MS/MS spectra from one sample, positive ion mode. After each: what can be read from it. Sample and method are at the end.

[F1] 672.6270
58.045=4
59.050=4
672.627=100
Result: Composition C42H83NNaO3+; not identified further. Another ion of the same compound would help confirm this.

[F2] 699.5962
57.070=12 C4H9+
69.070=7 C5H9+
71.086=26 C5H11+
73.028=9 C3H5O2+
85.101=26 C6H13+
97.101=10 C7H13+
105.001=100 C3H5O2S+
111.117=10 C8H15+
123.011=7 C3H7O3S+
157.183=6
311.242=6
429.303=9 C24H45O4S+
593.903=7
Result: Likely formula C42H82O5S ([M+H]+, ion C42H83O5S+). Confidence 0.87.
Candidates for C42H82O5S [M+H]+, with the chance of each: octadecyl 3-(3-octadecoxy-3-oxopropyl)sulfinylpropanoate, CCCCCCCCCCCCCCCCCCOC(=O)CCS(=O)CCC(=O)OCCCCCCCCCCCCCCCCCC, p=30%; CC(C)CCCCCCCCCCCCCCCOC(=O)CC[S+]([O-])CCC(=O)OCCCCCCCCCCCCCCCC(C)C (in silico), p=3%; none of these, p=67%

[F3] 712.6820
52.899=11
59.049=15 C3H7O+
60.045=22 C2H6NO+
114.031=12
282.280=17 C18H36NO+
310.311=62 C20H40NO+
328.322=18 C20H42NO2+
448.257=18
694.676=100
Result: Composition C44H90NO5+; not identified further. Confidence 1.00.

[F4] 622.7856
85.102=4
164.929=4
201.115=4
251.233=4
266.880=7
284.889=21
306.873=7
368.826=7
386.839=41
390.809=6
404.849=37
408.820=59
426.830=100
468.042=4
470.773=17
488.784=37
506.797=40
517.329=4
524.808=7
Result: Likely inorganic or metal-containing ion. Confidence 0.80.

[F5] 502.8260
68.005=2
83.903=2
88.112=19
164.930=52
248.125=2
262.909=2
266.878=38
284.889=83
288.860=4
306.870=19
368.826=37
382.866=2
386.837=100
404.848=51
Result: Likely inorganic or metal-containing ion. Confidence 0.80.

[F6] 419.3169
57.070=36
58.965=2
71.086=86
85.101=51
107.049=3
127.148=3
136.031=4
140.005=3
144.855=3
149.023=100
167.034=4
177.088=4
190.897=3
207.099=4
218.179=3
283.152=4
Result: Tentative formulas, best first: C26H43O4+ 0.84. If C26H43O4+: peaks explained: 167.034 C8H7O4+, 149.023 C8H5O3+, 85.101 C6H13+, 71.086 C5H11+, 57.070 C4H9+. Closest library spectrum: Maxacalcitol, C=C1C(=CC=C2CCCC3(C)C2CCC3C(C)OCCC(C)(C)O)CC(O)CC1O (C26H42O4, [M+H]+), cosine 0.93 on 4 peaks; too weak to name it. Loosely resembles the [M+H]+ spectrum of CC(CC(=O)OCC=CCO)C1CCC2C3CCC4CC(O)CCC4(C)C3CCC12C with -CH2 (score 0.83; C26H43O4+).

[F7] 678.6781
82.107=5
87.958=6
88.998=6
284.295=7 C18H38NO+
294.316=9 C20H40N+
312.326=12 C20H42NO+
552.752=6
660.667=100 C44H86NO2+ (loss of H2O)
Result: A weak lead: Cer 44:1;O2, C44H87NO3, [M+H]+. Confidence 0.58.

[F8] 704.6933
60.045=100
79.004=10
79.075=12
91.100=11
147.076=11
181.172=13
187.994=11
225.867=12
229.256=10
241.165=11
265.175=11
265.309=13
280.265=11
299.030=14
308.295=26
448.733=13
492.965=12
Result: Likely the lipid Cer 46:1;O3 (C46H91NO4, [M+H-H2O]+).

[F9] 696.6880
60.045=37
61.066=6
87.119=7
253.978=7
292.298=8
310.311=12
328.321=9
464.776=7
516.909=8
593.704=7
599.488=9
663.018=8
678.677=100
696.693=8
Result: Losses from the precursor: H2O to 678.677. Tentative formulas, best first: C44H90NO4+ 0.95. The first would be C44H89NO4 as [M+H]+. If C44H90NO4+: fragments: 678.677 C44H88NO3+, 328.321 C20H42NO2+, 310.311 C20H40NO+, 60.045 C2H6NO+.

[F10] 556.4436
89.060=65 C4H9O2+
94.082=5
133.086=100 C6H13O3+
177.112=48 C8H17O4+
272.971=6
288.294=6
371.228=53 C16H35O9+
459.182=5
486.930=7
551.006=6
Result: [M+NH4]+ of C28H58O9; probably Octaethylene glycol monododecyl ether, CCCCCCCCCCCCOCCOCCOCCOCCOCCOCCOCCOCCO or a near isomer. Confidence 0.75.
Candidates for C28H58O9 [M+NH4]+, with the chance of each: Octaethylene glycol monododecyl ether, CCCCCCCCCCCCOCCOCCOCCOCCOCCOCCOCCOCCO, p=75%; none of these, p=25%

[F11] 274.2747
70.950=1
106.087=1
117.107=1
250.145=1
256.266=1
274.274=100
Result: Composition C16H36NO2+; not identified further.

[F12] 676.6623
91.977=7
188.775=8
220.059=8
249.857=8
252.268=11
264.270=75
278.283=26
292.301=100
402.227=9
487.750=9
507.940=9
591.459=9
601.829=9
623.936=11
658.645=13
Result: Tentative formulas, best first: C44H86NO3+ 0.73. If C44H86NO3+: peaks explained: 292.301 C20H38N+, 278.283 C19H36N+, 264.270 C18H34N+, 252.268 C17H34N+. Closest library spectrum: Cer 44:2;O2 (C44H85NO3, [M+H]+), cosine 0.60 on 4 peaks; too weak to name it.

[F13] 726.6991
60.045=21 C2H6NO+
118.976=15
324.326=27 C21H42NO+
445.354=14
517.851=21
632.130=17
708.687=100 C45H90NO4+ (loss of H2O)
Result: Likely the lipid Cer 45:0;O4 (C45H91NO5, [M+H]+). Confidence 0.90.

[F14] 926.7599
68.940=3
184.074=100 C5H15NO4P+
349.999=3
351.710=3
Result: Best ion formula, uncertain: C54H105NO8P+. Confidence 0.82.

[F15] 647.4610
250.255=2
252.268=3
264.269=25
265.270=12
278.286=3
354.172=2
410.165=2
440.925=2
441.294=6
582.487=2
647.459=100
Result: Best ion formula, uncertain: C42H64O3P+. A better scan would help confirm this.

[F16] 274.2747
78.038=1
106.087=1 C4H12NO2+
274.274=100 C16H36NO2+ (precursor)
Result: Composition C16H36NO2+; not identified further. A better scan would help confirm this. Confidence 0.90.
Candidates for C16H32O2 [M+NH4]+, with the chance of each: Palmitic acid, CCCCCCCCCCCCCCCC(=O)O, p=30%; Ethyl myristate, CCCCCCCCCCCCCC(=O)OCC, p=6%; Methyl pentadecanoate, CCCCCCCCCCCCCCC(=O)OC, p=3%; none of these, p=61%

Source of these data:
Sample origin: Homo sapiens
Instrument: Thermo Q Exactive Orbitrap
Sample: extract: butanol-methanol 1:1; strain: 22Rv1; material: prostate cancer cells; genotype: wild type control; condition: 22rv1_CTL; chromatography: Reversed phase; Acquity CSH C18 (100 x 2.1mm, 1.7um)
Project: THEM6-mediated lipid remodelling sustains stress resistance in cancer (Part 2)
